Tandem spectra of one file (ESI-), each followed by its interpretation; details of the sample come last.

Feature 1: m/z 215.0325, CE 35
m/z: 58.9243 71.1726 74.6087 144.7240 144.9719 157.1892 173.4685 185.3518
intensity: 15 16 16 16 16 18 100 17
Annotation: Tentative composition C5H12O7P-. Some main peaks are unassigned, so the spectrum may be mixed. RT = 259 s

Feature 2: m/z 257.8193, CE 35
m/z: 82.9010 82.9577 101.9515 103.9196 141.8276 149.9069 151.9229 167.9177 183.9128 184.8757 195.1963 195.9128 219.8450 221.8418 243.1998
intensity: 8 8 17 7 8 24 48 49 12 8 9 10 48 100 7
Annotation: Likely inorganic or metal-containing ion. (p = 0.80). RT = 317 s

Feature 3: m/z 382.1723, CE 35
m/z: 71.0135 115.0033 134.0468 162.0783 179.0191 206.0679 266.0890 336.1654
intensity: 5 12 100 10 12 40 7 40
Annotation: The ion is C19H27ClN3O3-. The selected precursor is its M+2 isotope peak. The spectrum may be mixed. RT = 327 s

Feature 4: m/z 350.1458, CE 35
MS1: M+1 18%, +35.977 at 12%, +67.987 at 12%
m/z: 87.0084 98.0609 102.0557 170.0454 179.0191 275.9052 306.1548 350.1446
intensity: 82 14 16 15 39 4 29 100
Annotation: The ion is C18H23ClN3O2-. The selected precursor is its M+2 isotope peak. RT = 381 s

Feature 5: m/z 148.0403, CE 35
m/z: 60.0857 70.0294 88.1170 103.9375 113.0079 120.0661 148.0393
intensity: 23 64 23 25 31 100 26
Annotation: Tentative composition C8H6NO2-. Some main peaks are unassigned, so the spectrum may be mixed. The spectrum may be mixed. RT = 404 s

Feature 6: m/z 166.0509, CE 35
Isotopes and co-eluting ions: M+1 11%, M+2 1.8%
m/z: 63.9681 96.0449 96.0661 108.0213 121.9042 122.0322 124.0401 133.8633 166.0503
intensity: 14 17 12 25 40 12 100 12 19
assignment: - [C5H6NO- (loss of C3H2O2)] - [C6H4O2-•] - - [C6H6NO2- (loss of C2H2O)] - [C8H8NO3- (precursor)]
Annotation: Tentative composition C8H8NO3-. (p = 0.68). RT = 422 s.
Ranked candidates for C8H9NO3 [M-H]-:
  N-(2,5-Dihydroxyphenyl)acetamide, CC(=O)Nc1cc(O)ccc1O, p=0.11
  3-Hydroxyacetaminophen, CC(=O)Nc1ccc(O)c(O)c1, p=0.05
  none of these, p=0.84

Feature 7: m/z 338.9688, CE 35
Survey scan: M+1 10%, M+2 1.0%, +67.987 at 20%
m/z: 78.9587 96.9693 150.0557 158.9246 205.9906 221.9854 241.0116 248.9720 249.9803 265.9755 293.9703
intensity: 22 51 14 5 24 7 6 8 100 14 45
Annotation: Likely inorganic or metal-containing ion. (p = 0.80). RT = 429 s

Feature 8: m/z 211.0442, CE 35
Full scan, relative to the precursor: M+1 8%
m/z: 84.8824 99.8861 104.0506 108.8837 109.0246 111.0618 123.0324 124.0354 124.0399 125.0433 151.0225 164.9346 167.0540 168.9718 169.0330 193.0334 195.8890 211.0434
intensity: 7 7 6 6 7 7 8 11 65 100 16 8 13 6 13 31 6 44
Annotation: The ion is C9H8NO5-. The selected precursor is its M+1 isotope peak. RT = 429 s

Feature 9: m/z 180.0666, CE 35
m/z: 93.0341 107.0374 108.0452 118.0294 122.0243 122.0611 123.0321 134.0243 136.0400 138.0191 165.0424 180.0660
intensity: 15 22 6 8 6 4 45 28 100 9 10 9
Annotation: Unknown. The spectrum may be mixed. RT = 435 s

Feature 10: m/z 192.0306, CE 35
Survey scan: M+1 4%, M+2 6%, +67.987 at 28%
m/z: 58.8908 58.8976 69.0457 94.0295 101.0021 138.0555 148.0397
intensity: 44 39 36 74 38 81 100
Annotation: Ion C9H6NO4-, likely [M-H]- of C9H7NO4; structure open. Some main peaks are unassigned, so the spectrum may be mixed. RT = 435 s

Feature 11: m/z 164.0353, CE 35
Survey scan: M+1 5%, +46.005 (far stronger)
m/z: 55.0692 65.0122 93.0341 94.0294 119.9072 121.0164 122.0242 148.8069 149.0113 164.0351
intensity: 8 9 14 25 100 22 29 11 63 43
assignment: - - [C6H5O- (loss of C2HNO2)] [C5H4NO- (loss of C3H2O2)] - - [C6H4NO2- (loss of C2H2O)] - - [C8H6NO3- (precursor)]
Annotation: The ion is C8H6NO3-. This ion alone may not settle the call. (p = 0.91). RT = 437 s

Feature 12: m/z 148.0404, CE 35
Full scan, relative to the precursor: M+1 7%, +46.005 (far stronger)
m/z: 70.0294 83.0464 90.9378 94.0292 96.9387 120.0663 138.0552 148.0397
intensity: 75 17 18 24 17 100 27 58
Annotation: Tentative composition C8H6NO2-. Some main peaks are unassigned, so the spectrum may be mixed. RT = 443 s

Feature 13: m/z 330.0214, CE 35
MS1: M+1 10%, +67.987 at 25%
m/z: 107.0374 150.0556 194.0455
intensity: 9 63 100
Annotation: Ranked ion formulas (unconfirmed): C12H13NO6PS- 0.50; C10H8N3O10- 0.43. RT = 444 s

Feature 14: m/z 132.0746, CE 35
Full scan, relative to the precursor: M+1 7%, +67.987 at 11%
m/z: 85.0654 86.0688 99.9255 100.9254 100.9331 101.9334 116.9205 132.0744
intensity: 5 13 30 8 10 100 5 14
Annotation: Mass differences fit CH2O2 to 86.0688. RT = 450 s

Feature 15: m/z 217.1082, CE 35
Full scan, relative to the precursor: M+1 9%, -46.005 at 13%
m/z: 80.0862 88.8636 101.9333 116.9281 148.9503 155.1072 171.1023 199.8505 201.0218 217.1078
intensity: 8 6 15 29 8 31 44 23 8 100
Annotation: The ion is C10H17O5-. This scan alone may not settle the call. RT = 495 s

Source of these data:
Organism: Homo sapiens
Mass spectrometer: Thermo Fusion Tribrid Orbitrap
Run details: clinical group: ulcerative colitis; material: colon biopsy; treatment: after FMT-AID; chromatography: Reversed phase; ACQUITY UPLC CSH C18 (100 x 1 mm, 1.7 um); sample source: Biopsy; factor: Post-FMT
Project: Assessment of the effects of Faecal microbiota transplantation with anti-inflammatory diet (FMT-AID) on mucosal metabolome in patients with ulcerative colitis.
